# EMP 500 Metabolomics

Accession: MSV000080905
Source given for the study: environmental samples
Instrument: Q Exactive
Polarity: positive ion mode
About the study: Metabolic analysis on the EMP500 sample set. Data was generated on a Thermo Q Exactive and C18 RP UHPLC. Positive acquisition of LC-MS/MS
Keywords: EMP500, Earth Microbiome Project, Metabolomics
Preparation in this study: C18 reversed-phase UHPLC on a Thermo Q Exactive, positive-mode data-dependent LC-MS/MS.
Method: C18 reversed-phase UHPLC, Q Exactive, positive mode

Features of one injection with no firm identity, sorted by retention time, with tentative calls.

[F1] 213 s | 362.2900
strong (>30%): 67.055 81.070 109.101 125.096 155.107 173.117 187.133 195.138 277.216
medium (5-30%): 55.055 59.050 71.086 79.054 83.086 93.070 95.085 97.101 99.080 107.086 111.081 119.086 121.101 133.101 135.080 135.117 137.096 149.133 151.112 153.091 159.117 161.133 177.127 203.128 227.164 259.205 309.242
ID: Likely formula C19H36O5 ([M+NH4]+, ion C19H40NO5+).
Fragment ions: 55.055 = C4H7+ | 59.050 = C3H7O+ | 67.055 = C5H7+ | 71.086 = C5H11+ | 79.054 = C6H7+ | 81.070 = C6H9+ | 83.086 = C6H11+ | 93.070 = C7H9+ | 95.085 = C7H11+ | 97.101 = C7H13+ | 99.080 = C6H11O+ | 107.086 = C8H11+ | 109.101 = C8H13+ | 111.081 = C7H11O+ | 119.086 = C9H11+ | 121.101 = C9H13+ | 125.096 = C8H13O+ | 133.101 = C10H13+ | 135.080 = C9H11O+ | 135.117 = C10H15+ | 137.096 = C9H13O+ | 149.133 = C11H17+ | 151.112 = C10H15O+ | 153.091 = C9H13O2+ | 155.107 = C9H15O2+ | 159.117 = C12H15+ | 161.133 = C12H17+ | 173.117 = C9H17O3+ | 177.127 = C12H17O+ | 187.133 = C10H19O3+ | 195.138 = C12H19O2+ | 203.128 = C10H19O4+ | 259.205 = C18H27O+ | 277.216 = C18H29O2+ | 309.242 = C19H33O3+

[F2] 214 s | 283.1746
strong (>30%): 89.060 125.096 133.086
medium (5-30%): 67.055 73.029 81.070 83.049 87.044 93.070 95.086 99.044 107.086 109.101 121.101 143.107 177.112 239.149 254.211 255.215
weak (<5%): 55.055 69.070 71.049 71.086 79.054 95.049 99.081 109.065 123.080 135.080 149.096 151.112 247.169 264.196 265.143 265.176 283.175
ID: Likely Hexaethylene glycol, OCCOCCOCCOCCOCCOCCO (C12H26O7, [M+H]+).
Fragment ions: 67.055 = C5H7+ | 71.049 = C4H7O+ | 71.086 = C5H11+ | 73.029 = C3H5O2+ | 81.070 = C6H9+ | 83.049 = C5H7O+ | 87.044 = C4H7O2+ | 89.060 = C4H9O2+ | 93.070 = C7H9+ | 95.086 = C7H11+ | 99.044 = C5H7O2+ | 107.086 = C8H11+ | 109.101 = C8H13+ | 121.101 = C9H13+ | 125.096 = C8H13O+ | 133.086 = C6H13O3+ | 135.080 = C9H11O+ | 143.107 = C8H15O2+ | 149.096 = C10H13O+ | 177.112 = C8H17O4+ | 239.149 = C10H23O6+ | 283.175 = precursor
Ranked candidates for C12H26O7 [M+H]+: Hexaethylene glycol, OCCOCCOCCOCCOCCOCCO (0.79) | other (0.21)

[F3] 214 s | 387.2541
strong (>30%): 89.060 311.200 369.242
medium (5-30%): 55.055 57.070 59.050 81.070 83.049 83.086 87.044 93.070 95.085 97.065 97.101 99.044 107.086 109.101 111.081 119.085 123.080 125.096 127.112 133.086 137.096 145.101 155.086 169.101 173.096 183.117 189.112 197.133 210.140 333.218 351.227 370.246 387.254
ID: Likely formula C24H34O4 ([M+H]+, ion C24H35O4+).
Fragment ions: 55.055 = C4H7+ | 57.070 = C4H9+ | 59.050 = C3H7O+ | 81.070 = C6H9+ | 83.049 = C5H7O+ | 83.086 = C6H11+ | 87.044 = C4H7O2+ | 93.070 = C7H9+ | 95.085 = C7H11+ | 97.065 = C6H9O+ | 97.101 = C7H13+ | 99.044 = C5H7O2+ | 107.086 = C8H11+ | 109.101 = C8H13+ | 111.081 = C7H11O+ | 119.085 = C9H11+ | 123.080 = C8H11O+ | 125.096 = C8H13O+ | 127.112 = C8H15O+ | 137.096 = C9H13O+ | 145.101 = C11H13+ | 155.086 = C12H11+ | 169.101 = C13H13+ | 173.096 = C12H13O+ | 183.117 = C14H15+ | 189.112 = C9H17O4+ | 197.133 = C15H17+ | 311.200 = C21H27O2+ | 369.242 = C24H33O3+ | 387.254 = precursor
